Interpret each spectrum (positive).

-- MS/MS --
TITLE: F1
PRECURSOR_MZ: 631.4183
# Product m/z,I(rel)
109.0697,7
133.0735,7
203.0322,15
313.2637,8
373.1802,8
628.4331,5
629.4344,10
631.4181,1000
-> Ion formula probably C35H60NaO8+. This scan alone may not settle the call. Observed at 6.1 min.

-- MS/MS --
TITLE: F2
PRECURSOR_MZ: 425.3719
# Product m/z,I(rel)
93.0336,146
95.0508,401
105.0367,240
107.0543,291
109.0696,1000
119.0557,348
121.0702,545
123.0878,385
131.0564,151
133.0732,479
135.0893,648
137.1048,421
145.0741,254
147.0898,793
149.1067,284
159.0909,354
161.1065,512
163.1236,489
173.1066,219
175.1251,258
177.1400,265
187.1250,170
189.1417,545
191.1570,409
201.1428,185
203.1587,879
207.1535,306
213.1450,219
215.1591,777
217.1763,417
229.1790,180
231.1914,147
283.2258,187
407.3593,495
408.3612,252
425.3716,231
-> Mass differences fit H2O to 407.3593. Low-mass fragments fit 93.0336 C6H5O+. Observed at 6.2 min.

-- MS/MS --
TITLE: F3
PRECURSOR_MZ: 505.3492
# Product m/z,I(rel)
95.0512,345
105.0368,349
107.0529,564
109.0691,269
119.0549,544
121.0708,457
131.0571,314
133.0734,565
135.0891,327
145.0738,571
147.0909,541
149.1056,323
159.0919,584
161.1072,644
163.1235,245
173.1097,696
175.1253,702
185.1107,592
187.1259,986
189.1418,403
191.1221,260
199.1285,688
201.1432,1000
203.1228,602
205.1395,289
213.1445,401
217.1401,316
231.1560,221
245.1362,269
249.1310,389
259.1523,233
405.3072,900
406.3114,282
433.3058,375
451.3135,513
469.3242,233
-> Low-mass fragments fit 163.1235 C10H15N2+, 161.1072 C10H13N2+, 159.0919 C10H11N2+. Observed at 4.2 min.

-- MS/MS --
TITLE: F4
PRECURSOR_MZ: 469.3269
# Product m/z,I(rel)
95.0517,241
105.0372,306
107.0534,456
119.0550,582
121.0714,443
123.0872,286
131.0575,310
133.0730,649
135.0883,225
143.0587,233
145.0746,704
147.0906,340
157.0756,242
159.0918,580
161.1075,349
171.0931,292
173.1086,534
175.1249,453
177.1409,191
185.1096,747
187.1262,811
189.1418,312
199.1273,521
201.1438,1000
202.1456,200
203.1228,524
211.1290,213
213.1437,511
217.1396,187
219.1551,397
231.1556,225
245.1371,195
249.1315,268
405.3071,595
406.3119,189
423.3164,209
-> Low-mass fragments fit 161.1075 C10H13N2+, 159.0918 C10H11N2+, 157.0756 C10H9N2+. Observed at 4.0 min.

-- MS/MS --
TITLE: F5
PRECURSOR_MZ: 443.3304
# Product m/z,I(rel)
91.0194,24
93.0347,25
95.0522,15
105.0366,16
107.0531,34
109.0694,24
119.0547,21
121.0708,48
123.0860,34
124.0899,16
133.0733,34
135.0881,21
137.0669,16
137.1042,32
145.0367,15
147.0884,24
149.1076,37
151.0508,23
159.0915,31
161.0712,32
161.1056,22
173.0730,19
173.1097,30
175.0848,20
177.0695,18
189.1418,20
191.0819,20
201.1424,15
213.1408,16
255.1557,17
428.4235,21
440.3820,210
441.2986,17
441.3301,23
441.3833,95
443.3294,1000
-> Low-mass fragments fit 159.0915 C10H11N2+, 149.1076 C9H13N2+. Observed at 5.8 min.

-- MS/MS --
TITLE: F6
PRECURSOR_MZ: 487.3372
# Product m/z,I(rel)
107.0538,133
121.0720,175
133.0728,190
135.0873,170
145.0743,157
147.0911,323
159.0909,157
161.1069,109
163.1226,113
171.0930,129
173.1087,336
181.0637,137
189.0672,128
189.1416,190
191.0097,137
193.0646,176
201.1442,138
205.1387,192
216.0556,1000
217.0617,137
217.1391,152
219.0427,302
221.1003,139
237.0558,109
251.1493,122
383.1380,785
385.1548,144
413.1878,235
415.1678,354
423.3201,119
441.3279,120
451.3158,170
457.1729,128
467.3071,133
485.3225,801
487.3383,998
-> Mass differences fit 2 H2O to 451.3158, CH2O2 + H2O to 423.3201. Low-mass fragments fit 163.1226 C10H15N2+, 161.1069 C10H13N2+. Observed at 4.6 min.

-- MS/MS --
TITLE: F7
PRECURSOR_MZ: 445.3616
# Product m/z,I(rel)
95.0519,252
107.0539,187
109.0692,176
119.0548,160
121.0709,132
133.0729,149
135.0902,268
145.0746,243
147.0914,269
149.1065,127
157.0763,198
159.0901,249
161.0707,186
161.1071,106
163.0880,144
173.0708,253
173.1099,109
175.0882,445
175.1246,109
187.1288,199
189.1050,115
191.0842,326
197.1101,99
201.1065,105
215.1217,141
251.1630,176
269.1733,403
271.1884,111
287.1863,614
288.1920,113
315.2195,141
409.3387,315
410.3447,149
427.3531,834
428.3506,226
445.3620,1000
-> Mass differences fit 2 H2O to 409.3387. Low-mass fragments fit 161.1071 C10H13N2+, 157.0763 C10H9N2+, 147.0914 C9H11N2+. Observed at 5.5 min.

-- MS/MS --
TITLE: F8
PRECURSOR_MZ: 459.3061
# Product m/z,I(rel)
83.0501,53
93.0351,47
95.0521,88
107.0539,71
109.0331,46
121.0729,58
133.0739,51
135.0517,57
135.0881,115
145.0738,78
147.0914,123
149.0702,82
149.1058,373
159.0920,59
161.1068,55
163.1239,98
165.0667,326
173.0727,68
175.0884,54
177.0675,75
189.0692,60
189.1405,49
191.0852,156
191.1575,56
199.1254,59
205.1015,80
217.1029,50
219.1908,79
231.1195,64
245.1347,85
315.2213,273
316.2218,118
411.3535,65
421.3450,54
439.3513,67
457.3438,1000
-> Low-mass fragments fit 159.0920 C10H11N2+, 147.0914 C9H11N2+. Observed at 6.0 min.

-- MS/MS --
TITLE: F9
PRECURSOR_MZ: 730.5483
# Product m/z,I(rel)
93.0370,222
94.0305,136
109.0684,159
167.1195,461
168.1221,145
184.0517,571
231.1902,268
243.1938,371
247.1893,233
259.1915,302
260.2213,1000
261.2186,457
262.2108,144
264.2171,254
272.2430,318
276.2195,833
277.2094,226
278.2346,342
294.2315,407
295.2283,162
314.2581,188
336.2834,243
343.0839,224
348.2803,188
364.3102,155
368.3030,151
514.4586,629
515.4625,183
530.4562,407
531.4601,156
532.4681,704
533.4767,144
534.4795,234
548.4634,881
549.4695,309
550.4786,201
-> Ion formula probably C40H76NO10+. This scan alone may not settle the call. Observed at 6.3 min.

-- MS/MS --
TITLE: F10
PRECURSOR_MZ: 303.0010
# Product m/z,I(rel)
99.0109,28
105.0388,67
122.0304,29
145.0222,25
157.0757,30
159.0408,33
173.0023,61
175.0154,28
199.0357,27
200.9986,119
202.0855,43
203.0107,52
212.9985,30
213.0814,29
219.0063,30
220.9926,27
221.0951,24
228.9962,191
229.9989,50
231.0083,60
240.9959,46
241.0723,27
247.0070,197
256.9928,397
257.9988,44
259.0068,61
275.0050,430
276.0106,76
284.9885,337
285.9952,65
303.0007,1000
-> Likely iron adduct ion: FeC13H13NO2S+. (p = 0.78). Observed at 2.9 min.

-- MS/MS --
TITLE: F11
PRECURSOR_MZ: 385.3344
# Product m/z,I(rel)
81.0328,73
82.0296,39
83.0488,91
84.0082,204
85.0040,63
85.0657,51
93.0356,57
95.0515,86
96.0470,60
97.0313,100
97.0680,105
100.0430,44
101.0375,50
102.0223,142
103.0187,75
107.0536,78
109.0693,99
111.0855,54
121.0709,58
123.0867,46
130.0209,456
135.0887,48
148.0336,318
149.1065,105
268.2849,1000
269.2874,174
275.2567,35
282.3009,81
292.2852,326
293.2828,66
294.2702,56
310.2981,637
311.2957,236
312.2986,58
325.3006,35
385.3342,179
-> Low-mass fragments fit 84.0082 C3H2NO2+, 83.0488 C5H7O+. Observed at 5.5 min.

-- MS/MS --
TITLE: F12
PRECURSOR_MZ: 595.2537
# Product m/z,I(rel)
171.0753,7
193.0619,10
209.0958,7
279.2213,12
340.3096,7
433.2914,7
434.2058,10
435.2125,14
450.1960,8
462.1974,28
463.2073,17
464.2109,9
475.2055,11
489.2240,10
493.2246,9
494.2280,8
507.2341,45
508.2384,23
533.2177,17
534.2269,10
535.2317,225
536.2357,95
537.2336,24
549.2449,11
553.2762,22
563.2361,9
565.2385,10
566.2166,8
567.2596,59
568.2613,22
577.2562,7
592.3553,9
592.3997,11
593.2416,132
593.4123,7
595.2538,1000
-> Ion formula probably C31H40NaO10+. This scan alone may not settle the call. Observed at 5.7 min.

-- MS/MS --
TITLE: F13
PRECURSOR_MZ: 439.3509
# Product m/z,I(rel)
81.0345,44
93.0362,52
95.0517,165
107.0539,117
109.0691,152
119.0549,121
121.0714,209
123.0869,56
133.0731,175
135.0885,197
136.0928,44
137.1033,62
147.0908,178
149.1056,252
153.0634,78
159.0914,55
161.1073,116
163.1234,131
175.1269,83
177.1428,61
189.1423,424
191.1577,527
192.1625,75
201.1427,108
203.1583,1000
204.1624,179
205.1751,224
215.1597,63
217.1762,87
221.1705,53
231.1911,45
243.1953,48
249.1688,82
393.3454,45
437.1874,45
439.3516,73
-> Low-mass fragments fit 163.1234 C10H15N2+, 161.1073 C10H13N2+, 159.0914 C10H11N2+. Observed at 5.9 min.

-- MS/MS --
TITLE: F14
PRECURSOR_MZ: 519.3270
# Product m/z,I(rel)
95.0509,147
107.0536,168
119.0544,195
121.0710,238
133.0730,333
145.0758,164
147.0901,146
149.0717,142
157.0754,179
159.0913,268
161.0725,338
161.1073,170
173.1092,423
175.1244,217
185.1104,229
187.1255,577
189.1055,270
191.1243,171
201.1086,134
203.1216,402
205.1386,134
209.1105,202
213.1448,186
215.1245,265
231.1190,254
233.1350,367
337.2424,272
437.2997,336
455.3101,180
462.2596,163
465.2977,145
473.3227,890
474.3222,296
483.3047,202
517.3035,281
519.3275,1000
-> Mass differences fit 2 H2O to 483.3047, CH2O2 + H2O to 455.3101. Low-mass fragments fit 161.1073 C10H13N2+, 159.0913 C10H11N2+, 145.0758 C9H9N2+. Observed at 3.6 min.

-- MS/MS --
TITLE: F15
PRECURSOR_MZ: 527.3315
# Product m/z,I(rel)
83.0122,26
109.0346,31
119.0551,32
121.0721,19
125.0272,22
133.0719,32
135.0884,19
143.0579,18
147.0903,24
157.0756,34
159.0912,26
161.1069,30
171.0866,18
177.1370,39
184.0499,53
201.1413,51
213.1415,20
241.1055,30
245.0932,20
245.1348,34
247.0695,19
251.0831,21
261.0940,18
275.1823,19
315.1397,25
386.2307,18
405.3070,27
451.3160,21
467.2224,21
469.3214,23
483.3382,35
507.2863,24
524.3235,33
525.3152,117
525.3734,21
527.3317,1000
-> Low-mass fragments fit 161.1069 C10H13N2+, 159.0912 C10H11N2+, 157.0756 C10H9N2+. Observed at 4.2 min.

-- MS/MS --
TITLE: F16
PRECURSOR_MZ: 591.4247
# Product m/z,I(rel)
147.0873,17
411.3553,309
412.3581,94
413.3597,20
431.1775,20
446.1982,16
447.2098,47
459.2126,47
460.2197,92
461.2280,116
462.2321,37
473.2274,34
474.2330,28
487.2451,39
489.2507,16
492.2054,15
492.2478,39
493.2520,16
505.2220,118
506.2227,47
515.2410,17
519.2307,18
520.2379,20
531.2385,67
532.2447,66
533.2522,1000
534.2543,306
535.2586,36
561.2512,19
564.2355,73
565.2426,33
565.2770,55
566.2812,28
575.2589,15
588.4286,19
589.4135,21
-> Ion formula probably C35H59O7+. This scan alone may not settle the call. Much of the strong signal is not assigned to this ion. Observed at 6.1 min.

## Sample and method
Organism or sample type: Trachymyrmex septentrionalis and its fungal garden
Mass spectrometer: impact HD
Extract: dichloromethane:methanol 2:1
Material: fungus garden
Latitude and longitude as deposited: 35.86 N, 78.76 W
Data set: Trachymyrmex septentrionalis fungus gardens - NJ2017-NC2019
